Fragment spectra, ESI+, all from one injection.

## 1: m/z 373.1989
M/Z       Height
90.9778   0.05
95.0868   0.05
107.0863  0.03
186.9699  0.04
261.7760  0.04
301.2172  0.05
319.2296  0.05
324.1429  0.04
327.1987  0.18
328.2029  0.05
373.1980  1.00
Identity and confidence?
Ion formula probably C20H30NaO5+. tR 299 s.

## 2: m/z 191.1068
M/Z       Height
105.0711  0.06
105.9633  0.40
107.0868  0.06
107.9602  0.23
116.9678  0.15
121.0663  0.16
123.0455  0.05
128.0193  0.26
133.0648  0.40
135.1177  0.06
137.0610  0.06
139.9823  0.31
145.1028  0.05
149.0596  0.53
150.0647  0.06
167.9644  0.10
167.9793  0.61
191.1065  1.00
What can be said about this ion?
Ion formula C12H15O2+; adduct and structure open. Much of the strong signal is not assigned to this ion. tR 282 s.

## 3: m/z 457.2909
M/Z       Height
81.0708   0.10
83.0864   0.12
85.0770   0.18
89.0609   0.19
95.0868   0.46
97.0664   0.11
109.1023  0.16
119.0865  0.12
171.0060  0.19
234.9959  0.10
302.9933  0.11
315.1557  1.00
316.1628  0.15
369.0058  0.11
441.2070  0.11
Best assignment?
By mass alone: 119.0865 C9H11+, 83.0864 C6H11+. tR 346 s.

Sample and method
Listed for the study as a whole: Homo sapiens, environmental samples
Mass spectrometer: Orbitrap (Q-Exactive)
Study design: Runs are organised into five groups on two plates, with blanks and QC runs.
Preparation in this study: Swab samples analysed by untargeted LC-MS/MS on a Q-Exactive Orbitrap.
Material: swab
Accession: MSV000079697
